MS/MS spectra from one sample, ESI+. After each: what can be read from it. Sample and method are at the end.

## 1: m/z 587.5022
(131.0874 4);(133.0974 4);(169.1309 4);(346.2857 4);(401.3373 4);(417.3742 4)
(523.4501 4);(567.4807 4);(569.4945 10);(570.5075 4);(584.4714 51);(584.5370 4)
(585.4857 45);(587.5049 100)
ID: Ion formula probably C38H67O4+. Observed at 12.5 min.

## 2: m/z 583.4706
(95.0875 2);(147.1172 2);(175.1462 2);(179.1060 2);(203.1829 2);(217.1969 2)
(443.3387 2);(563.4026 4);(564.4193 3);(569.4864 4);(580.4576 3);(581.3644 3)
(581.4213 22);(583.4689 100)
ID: Ion formula probably C36H64NaO4+. Another ion of the same compound would help confirm this. Observed at 12.5 min.

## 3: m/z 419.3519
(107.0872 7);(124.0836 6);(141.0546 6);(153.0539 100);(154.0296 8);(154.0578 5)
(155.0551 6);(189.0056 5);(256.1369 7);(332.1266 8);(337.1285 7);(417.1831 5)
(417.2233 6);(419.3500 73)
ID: Ion formula probably C27H47O3+. (p = 0.61). Observed at 12.5 min.
Possible structures for C27H46O3 [M+H]+ (probability): methyl 4-nonadecoxybenzoate, CCCCCCCCCCCCCCCCCCCOc1ccc(C(=O)OC)cc1: 0.13; cholest-5-ene-3beta,7alpha,26-triol, CC(CO)CCCC(C)C1CCC2C3C(O)C=C4CC(O)CCC4(C)C3CCC12C: 0.03; other: 0.84
Assigned peaks: 419.3500 C27H47O3+ precursor; 153.0539 C8H9O3+; 141.0546 C7H9O3+

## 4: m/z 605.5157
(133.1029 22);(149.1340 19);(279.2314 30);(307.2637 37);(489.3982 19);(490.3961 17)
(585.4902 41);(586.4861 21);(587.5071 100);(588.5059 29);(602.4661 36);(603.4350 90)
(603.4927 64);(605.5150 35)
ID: Ion formula probably C38H69O5+. A better scan would help confirm this. Observed at 12.5 min.

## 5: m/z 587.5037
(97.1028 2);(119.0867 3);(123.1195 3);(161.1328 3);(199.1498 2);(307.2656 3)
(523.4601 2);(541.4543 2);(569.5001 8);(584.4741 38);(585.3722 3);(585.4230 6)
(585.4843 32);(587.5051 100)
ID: Ion formula probably C38H67O4+. A better scan would help confirm this. Observed at 12.6 min.

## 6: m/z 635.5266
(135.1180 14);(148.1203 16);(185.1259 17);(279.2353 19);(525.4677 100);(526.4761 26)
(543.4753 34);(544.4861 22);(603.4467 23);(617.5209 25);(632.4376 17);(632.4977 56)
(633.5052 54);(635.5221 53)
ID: Ion formula probably C39H71O6+. Observed at 12.6 min.

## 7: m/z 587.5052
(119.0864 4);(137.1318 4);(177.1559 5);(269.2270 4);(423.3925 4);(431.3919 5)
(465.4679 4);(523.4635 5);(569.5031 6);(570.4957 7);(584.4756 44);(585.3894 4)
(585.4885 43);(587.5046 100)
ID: Ion formula probably C38H67O4+. A better scan would help confirm this. Observed at 12.6 min.

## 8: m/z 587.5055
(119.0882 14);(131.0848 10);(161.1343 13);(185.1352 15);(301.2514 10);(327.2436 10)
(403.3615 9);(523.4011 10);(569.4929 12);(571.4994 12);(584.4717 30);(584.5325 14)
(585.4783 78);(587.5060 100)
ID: Ion formula probably C38H67O4+. A better scan would help confirm this. Observed at 12.6 min.

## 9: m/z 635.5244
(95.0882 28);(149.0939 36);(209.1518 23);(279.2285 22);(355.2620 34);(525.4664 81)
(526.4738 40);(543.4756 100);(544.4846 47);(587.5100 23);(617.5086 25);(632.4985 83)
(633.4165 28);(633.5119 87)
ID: The ion is C39H71O6+. Observed at 12.6 min.

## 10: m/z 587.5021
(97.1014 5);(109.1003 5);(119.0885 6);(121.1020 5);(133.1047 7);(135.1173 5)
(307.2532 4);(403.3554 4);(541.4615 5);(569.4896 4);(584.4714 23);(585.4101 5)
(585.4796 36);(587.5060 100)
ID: Ion formula probably C38H67O4+. Observed at 12.6 min.

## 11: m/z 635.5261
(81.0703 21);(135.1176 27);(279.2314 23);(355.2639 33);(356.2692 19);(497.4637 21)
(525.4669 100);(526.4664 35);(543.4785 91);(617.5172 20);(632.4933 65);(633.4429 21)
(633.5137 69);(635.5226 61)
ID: The ion is C39H71O6+. A better scan would help confirm this. Observed at 12.7 min.

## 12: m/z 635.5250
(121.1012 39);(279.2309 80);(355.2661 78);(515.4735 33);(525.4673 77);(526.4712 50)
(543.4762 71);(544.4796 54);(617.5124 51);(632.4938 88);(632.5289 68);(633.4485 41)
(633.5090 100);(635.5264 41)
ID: The ion is C39H71O6+. Observed at 12.7 min.

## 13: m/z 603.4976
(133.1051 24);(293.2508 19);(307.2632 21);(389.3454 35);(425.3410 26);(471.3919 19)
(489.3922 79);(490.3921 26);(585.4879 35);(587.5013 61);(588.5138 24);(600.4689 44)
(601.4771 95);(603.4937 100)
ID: Losses from the precursor: H2O to 585.4879. Observed at 12.7 min.

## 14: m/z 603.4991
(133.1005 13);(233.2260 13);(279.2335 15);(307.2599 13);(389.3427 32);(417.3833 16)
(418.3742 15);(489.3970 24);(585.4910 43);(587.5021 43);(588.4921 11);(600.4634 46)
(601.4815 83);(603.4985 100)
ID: Ion formula probably C38H67O5+. Observed at 12.7 min.

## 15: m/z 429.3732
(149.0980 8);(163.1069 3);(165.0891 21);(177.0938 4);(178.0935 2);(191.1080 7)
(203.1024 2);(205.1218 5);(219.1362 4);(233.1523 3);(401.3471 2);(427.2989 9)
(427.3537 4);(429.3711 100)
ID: The ion is C29H49O2+. Observed at 12.7 min.

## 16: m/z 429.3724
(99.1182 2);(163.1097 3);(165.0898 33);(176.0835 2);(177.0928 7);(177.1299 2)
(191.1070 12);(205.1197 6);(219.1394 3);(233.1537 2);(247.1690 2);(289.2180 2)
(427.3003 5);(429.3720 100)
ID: The ion is C29H49O2+. A better scan would help confirm this. Observed at 12.8 min.

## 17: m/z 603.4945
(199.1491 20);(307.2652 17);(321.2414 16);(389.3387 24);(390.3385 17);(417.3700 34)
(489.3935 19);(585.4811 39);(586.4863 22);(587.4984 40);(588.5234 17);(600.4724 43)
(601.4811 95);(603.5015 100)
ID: The ion is C38H67O5+. A better scan would help confirm this. Observed at 12.8 min.

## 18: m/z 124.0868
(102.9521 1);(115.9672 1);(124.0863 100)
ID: The ion is C6H10N3+. A better scan would help confirm this. Observed at 12.8 min.

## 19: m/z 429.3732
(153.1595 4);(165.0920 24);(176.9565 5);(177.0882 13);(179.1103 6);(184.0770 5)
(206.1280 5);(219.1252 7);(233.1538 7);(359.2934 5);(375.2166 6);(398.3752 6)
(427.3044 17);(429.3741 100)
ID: The ion is C29H49O2+. A better scan would help confirm this. Observed at 12.8 min.

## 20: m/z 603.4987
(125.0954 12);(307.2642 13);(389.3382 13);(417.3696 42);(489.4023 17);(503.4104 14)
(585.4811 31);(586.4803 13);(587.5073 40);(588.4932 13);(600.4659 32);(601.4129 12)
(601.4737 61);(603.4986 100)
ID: Ion formula probably C38H67O5+. Observed at 12.8 min.

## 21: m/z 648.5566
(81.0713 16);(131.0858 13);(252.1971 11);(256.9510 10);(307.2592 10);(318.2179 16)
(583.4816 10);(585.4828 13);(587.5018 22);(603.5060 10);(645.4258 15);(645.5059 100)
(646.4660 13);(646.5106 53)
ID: Ion formula probably C40H74NO5+. Observed at 12.8 min.

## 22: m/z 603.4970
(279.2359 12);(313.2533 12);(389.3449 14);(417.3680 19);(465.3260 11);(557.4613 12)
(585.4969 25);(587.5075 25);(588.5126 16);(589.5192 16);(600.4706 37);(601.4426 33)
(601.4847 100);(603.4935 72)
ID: No annotation. Observed at 12.8 min.

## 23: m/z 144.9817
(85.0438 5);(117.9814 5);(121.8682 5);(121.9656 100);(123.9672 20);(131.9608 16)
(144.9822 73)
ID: Reads as inorganic or metal-containing ion. (p = 0.80). Observed at 12.8 min.

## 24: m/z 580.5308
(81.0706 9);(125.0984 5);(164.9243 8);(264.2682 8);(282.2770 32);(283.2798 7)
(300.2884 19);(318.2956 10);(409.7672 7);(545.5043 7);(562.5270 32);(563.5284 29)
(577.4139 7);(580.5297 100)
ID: Ion formula probably C36H70NO4+. Observed at 12.9 min.

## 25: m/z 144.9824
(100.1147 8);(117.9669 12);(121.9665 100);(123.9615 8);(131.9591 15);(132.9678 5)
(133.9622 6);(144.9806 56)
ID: Reads as inorganic or metal-containing ion. (p = 0.80). Observed at 12.9 min.

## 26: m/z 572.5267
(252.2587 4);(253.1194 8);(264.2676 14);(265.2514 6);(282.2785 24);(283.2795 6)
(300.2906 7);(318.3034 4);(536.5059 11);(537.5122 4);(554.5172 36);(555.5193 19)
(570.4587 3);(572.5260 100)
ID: The ion is C34H70NO5+. A better scan would help confirm this. (p = 0.94). Observed at 12.9 min.
Assigned peaks: 572.5260 C34H70NO5+ precursor; 536.5059 C34H66NO3+; 300.2906 C18H38NO2+; 282.2785 C18H36NO+; 265.2514 C18H33O+; 264.2676 C18H34N+

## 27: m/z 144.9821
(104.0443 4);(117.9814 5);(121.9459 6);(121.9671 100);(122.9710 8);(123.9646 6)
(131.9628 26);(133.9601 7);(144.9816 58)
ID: Reads as inorganic or metal-containing ion. (p = 0.80). Observed at 12.9 min.

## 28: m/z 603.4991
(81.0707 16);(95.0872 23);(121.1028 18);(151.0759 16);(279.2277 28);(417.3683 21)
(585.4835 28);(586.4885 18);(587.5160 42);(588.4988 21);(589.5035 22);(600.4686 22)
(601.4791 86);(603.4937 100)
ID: Fragments with one fitting formula: 151.0759 C9H11O2+. Observed at 12.9 min.

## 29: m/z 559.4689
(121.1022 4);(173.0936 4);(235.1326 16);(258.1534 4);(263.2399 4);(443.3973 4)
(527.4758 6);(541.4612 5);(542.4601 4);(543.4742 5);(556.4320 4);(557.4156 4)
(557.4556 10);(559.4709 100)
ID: Ion formula probably C36H63O4+. A better scan would help confirm this. Observed at 12.9 min.

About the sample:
Sample origin: Mus musculus
Mass spectrometer: maXis
Sample metadata: method: reverse phase C18, ESI positive, maXis Impact HD; time: 6 months; treatment: high-fat diet; extract: ethanol-water (9:1); health: NASH, obesity, no IgA; antibiotics: none; strain: C57Bl/6; genotype: Iga knockout; material: feces
Study: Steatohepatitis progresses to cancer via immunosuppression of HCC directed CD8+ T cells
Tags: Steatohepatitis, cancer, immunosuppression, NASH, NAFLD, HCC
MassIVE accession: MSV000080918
